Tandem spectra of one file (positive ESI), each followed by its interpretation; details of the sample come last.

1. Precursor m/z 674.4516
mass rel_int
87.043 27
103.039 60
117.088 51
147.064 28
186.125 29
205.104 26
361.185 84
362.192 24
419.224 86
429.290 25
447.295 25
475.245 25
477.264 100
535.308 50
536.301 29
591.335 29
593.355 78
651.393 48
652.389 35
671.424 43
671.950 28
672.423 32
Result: Small ions: 103.039 C4H7O3+, 87.043 C4H7O2+. RT 8.1 min.

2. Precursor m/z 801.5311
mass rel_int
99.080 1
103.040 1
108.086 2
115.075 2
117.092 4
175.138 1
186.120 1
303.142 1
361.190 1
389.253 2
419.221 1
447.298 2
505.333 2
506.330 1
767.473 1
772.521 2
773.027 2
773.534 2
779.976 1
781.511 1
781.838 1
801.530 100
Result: Neutral losses: CO to 773.534. Small ions: 117.092 C6H13O2+. RT 8.8 min.

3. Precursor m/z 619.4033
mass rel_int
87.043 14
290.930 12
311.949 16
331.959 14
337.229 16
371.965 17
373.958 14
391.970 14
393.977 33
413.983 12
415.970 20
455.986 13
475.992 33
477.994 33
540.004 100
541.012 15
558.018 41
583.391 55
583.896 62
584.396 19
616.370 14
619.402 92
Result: Small ions: 87.043 C4H7O2+. RT 8.2 min.

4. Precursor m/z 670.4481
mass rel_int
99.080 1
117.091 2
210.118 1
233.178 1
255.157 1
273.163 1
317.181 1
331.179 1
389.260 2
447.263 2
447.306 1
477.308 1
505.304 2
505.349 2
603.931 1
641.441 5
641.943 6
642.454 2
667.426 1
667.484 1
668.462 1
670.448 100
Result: Neutral losses: CO to 642.454. Small ions: 117.091 C6H13O2+. RT 8.4 min.

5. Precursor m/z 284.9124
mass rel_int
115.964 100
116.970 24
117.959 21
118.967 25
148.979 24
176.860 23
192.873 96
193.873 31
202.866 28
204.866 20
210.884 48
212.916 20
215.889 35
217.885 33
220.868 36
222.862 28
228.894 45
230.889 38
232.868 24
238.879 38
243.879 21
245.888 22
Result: Reads as inorganic or metal-containing ion. RT 13.7 min.

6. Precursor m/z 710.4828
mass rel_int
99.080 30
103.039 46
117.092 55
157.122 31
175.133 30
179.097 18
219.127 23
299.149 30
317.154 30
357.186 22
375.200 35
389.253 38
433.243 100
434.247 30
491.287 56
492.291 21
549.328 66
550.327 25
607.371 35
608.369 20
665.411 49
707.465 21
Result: Small ions: 117.092 C6H13O2+, 103.039 C4H7O3+. RT 8.5 min.

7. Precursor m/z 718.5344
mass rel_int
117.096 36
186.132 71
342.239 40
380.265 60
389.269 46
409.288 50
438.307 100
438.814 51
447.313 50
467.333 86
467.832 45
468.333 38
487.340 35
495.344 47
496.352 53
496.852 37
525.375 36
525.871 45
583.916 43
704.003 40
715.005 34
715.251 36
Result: Ion formula probably C39H77NO8P+. This scan alone may not settle the call. RT 11.5 min.

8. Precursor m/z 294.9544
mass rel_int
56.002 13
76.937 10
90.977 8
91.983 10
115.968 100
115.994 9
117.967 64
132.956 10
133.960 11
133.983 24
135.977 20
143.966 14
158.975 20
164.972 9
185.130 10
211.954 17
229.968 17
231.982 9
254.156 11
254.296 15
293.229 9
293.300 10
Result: Reads as inorganic or metal-containing ion. RT 11.8 min.

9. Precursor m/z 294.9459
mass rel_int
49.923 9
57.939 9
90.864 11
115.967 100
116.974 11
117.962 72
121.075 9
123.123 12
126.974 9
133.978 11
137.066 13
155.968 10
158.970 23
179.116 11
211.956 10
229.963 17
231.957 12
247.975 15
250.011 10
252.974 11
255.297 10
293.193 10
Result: Reads as inorganic or metal-containing ion. RT 13.4 min.

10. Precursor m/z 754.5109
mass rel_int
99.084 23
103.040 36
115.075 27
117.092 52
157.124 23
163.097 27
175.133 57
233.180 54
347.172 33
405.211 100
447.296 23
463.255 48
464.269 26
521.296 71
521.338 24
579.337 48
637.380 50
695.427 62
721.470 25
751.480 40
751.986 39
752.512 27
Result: Small ions: 117.092 C6H13O2+, 103.040 C4H7O3+. RT 8.5 min.

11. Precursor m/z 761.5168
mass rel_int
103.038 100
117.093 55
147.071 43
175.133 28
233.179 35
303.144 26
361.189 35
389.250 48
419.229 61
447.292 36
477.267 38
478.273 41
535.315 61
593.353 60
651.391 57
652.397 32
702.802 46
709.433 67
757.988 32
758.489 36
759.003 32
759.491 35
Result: Small ions: 103.038 C4H7O3+. RT 8.7 min.

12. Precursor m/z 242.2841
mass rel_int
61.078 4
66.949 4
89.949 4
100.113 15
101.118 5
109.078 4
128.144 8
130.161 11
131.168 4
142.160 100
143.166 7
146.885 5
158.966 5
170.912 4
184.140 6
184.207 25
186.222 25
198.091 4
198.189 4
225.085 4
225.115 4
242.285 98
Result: Ion formula C16H36N+; adduct and structure open. This scan alone may not settle the call. RT 14.0 min.

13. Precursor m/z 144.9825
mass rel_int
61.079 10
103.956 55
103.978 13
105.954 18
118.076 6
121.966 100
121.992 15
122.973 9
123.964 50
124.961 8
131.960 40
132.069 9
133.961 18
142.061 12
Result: Reads as inorganic or metal-containing ion. RT 14.0 min.

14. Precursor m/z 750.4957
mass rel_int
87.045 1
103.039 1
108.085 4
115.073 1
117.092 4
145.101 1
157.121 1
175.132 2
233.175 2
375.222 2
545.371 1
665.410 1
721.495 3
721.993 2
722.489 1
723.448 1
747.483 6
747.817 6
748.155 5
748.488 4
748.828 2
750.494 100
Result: Small ions: 145.101 C11H13+, 117.092 C6H13O2+, 103.039 C4H7O3+, 87.045 C4H7O2+. RT 8.7 min.

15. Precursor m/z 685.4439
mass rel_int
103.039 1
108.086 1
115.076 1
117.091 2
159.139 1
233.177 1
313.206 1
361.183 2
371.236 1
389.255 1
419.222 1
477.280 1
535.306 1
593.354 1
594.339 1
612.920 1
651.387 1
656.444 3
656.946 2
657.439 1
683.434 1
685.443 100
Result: Small ions: 117.091 C6H13O2+, 115.076 C6H11O2+, 103.039 C4H7O3+. RT 8.1 min.

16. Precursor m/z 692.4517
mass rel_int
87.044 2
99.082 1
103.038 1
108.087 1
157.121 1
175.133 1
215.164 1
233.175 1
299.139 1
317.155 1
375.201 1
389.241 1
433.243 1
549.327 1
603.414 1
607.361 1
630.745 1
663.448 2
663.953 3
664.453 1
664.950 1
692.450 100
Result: Small ions: 103.038 C4H7O3+, 87.044 C4H7O2+. RT 8.3 min.

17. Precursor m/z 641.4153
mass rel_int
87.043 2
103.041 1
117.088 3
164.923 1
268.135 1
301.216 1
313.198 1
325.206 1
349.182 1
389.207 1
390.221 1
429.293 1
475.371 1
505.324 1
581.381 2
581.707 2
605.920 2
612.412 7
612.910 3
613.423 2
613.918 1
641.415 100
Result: Neutral losses: CO to 613.423. Small ions: 87.043 C4H7O2+. RT 8.2 min.

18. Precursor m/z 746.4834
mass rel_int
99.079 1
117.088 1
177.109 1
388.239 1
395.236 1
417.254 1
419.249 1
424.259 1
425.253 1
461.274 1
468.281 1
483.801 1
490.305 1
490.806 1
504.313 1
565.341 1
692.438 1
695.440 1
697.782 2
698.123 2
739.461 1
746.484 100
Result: Ion formula probably C42H68NO10+. RT 9.9 min.

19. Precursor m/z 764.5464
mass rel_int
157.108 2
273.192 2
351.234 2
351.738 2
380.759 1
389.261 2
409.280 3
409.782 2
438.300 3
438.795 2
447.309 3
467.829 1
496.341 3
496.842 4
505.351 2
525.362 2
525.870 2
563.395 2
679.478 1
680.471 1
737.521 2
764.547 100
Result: Small ions: 157.108 C6H13N4O+. RT 12.2 min.

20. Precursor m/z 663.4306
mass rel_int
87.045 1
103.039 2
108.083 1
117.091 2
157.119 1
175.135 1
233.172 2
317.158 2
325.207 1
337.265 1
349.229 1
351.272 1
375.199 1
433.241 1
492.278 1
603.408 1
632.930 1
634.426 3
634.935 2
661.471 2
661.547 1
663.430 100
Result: Neutral losses: C2H4O2 to 603.408. Small ions: 103.039 C4H7O3+, 87.045 C4H7O2+. RT 8.1 min.

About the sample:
Source: Mus musculus
Mass spectrometer: maXis
Study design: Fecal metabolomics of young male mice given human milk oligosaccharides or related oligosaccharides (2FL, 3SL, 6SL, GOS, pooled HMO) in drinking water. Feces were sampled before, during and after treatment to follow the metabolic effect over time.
Sample metadata: material: feces; treatment stage: Post-treatment; method: C18 reverse phase, positive ESI LC-MS/MS; treatment: 6SL in drinking water; time: day after treatment: d13
Repository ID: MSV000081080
